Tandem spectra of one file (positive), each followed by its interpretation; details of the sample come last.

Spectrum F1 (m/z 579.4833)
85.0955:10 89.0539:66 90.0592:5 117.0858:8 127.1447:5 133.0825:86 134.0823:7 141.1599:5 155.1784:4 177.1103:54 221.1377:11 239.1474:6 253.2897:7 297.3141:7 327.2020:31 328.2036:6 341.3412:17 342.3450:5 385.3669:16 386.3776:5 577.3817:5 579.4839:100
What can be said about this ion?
Ion formula C32H67O8+; adduct and structure open. This scan alone may not settle the call. RT 6.0 min.

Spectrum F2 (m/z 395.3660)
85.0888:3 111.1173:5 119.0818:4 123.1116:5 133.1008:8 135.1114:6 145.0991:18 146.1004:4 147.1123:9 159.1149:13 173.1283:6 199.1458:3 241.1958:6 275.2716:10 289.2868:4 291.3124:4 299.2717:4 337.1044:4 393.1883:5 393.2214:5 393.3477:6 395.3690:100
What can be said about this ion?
Ion formula probably C29H47+. RT 6.7 min.

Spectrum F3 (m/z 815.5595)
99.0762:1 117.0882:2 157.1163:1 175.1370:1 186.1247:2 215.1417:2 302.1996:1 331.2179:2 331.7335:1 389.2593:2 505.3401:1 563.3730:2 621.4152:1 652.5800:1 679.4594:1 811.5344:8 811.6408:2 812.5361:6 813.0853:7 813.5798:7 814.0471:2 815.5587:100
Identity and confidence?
Ion formula probably C46H81NaO8P+. Another ion of the same compound would help confirm this. RT 6.3 min.

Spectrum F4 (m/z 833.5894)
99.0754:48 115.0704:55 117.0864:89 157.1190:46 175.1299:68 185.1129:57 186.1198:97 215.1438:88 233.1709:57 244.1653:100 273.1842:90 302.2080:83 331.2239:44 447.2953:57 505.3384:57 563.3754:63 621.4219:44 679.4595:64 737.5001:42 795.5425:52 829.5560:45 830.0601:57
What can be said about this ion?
Ion formula probably C48H83NO8P+. What was isolated is the M+1 isotope of that ion. RT 6.5 min.

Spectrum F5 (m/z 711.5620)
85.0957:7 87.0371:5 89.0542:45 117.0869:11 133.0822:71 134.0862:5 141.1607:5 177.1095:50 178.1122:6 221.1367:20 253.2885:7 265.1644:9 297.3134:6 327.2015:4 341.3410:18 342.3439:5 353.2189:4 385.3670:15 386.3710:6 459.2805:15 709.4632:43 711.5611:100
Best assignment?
Ion formula C38H79O11+; adduct and structure open. RT 6.0 min.

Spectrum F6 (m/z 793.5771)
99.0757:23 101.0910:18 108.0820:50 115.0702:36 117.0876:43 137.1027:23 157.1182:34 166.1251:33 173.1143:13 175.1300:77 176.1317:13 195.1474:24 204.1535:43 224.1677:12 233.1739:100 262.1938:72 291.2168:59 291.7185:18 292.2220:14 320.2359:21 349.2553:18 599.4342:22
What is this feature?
Ion formula probably C44H83NaO8P+. Another ion of the same compound would help confirm this. Much of the strong signal is not assigned to this ion. RT 6.3 min.

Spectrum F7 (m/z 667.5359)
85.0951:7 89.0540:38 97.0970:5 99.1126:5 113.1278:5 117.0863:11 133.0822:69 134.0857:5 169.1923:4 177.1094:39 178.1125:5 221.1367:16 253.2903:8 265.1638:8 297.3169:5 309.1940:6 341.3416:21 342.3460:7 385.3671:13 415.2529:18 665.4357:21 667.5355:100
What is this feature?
Ion formula probably C36H75O10+. Much of the strong signal is not assigned to this ion. RT 6.0 min.

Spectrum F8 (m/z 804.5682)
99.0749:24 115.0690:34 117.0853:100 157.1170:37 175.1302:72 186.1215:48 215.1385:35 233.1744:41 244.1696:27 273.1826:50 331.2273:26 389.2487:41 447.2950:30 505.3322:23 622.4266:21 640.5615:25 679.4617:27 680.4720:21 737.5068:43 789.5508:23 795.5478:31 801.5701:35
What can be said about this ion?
Ion formula probably C45H79N3O7P+. Another ion of the same compound would help confirm this. RT 6.3 min.
Peak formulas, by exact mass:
- m/z 679.4617 C39H68O7P+ (C6H11N3 lost)
- m/z 447.2950 C22H44N2O5P+
- m/z 244.1696 C16H22NO+
- m/z 215.1385 C10H19N2O3+
- m/z 186.1215 C8H16N3O2+

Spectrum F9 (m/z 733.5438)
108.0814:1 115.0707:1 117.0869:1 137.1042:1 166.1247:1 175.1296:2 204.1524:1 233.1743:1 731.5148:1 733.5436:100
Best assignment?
Ion formula C38H78NaO11+; adduct and structure open. Another ion of the same compound would help confirm this. RT 6.0 min.

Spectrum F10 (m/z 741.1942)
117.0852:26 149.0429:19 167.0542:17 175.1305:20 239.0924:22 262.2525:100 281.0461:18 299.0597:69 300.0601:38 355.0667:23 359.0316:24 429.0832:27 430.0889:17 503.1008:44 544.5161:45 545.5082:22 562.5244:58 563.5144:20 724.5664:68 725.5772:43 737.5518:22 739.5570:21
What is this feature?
Likely siloxane background ion. This scan alone may not settle the call. RT 6.4 min.

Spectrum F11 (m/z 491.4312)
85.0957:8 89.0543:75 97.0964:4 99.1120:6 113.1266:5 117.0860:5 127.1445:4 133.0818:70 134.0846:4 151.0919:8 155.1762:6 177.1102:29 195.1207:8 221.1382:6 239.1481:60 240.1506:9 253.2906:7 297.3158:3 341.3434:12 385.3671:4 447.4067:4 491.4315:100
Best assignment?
Likely formula C28H58O6 ([M+H]+, ion C28H59O6+). RT 6.1 min.

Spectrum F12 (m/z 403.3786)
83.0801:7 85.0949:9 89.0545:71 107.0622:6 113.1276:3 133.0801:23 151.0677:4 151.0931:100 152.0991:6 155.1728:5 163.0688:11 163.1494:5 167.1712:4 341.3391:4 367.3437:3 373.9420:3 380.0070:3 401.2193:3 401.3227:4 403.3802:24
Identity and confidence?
Ion formula probably C24H51O4+. This scan alone may not settle the call. Much of the strong signal is not assigned to this ion. RT 6.1 min.

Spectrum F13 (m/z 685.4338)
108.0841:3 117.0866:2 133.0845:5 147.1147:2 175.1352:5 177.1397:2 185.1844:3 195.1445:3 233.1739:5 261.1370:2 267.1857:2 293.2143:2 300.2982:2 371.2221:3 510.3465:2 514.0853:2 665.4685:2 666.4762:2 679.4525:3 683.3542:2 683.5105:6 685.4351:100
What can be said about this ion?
Ion formula C42H63NaO4P+; adduct and structure open. Another ion of the same compound would help confirm this. RT 6.4 min.

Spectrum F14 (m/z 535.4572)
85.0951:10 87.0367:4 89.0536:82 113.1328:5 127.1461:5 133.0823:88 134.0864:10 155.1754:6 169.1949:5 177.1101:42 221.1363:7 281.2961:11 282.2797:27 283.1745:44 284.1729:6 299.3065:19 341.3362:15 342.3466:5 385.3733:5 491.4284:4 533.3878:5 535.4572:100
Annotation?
Ion formula probably C30H63O7+. Much of the strong signal is not assigned to this ion. RT 6.1 min.

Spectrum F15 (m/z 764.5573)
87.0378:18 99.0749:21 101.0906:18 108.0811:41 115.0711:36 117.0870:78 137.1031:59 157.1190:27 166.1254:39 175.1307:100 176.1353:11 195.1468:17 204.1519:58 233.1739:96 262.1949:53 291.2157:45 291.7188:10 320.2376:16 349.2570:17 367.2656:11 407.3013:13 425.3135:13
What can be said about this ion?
Tentatively the lipid HexCer 36:2;O3 (C42H79NO9, [M+Na]+). Another ion of the same compound would help confirm this. RT 6.2 min.
Peak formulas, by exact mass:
- m/z 367.2656 C18H39O7+
- m/z 349.2570 C18H37O6+
- m/z 320.2376 C23H30N+
- m/z 291.2157 C15H31O5+
- m/z 233.1739 C12H25O4+
- m/z 175.1307 C9H19O3+
- m/z 108.0811 C7H10N+

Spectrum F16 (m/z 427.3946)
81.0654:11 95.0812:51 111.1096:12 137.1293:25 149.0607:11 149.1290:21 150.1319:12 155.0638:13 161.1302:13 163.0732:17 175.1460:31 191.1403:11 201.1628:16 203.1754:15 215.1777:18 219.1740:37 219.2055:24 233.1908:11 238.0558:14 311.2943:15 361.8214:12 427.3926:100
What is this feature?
Ion formula probably C30H51O+. RT 6.6 min.

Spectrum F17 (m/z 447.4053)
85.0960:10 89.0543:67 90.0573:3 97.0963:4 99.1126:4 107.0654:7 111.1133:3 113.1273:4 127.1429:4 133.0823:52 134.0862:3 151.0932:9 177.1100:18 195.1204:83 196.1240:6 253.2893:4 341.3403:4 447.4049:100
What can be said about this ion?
Likely formula C26H54O5 ([M+H]+, ion C26H55O5+). RT 6.1 min.

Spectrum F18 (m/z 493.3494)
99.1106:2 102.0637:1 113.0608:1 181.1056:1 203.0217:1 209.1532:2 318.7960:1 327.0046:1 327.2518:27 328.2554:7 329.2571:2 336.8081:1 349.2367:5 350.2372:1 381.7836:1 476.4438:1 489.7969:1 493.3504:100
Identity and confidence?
Ion formula probably C27H50NaO6+. RT 6.2 min.
Peak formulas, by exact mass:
- m/z 493.3504 precursor
- m/z 349.2367 C19H34NaO4+ (C8H16O2 lost)
- m/z 209.1532 C13H21O2+

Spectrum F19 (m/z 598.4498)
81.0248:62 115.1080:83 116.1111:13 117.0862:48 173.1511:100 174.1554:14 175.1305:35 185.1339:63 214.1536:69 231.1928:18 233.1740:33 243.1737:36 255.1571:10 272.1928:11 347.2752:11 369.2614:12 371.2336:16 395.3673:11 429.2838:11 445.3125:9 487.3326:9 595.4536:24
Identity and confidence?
Ion formula probably C30H64NO10+. This scan alone may not settle the call. RT 6.3 min.

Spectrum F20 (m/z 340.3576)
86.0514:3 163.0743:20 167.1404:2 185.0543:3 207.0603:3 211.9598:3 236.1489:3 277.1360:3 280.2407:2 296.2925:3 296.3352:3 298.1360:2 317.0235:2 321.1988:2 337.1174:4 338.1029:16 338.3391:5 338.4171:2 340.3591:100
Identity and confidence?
Ion formula probably C22H46NO+. This scan alone may not settle the call. RT 6.3 min.

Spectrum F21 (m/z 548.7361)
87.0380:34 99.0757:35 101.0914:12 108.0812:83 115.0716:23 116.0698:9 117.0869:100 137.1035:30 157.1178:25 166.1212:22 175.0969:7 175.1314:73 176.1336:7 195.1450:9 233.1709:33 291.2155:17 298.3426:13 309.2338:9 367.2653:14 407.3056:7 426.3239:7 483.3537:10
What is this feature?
Small ions: 116.0698 C5H10NO2+, 108.0812 C7H10N+. Formula: undetermined. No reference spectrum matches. RT 6.5 min.

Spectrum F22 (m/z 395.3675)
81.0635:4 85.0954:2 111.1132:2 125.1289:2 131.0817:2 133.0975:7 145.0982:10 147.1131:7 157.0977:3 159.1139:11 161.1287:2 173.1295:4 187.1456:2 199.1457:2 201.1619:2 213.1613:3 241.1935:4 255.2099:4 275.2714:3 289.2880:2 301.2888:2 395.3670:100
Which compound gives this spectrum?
Ion formula probably C29H47+. This scan alone may not settle the call. RT 6.0 min.

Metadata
Organism: Homo sapiens
Acquired on: maXis
This injection: clinical group: healthy; material: skin
Dataset: DrugMetabolism
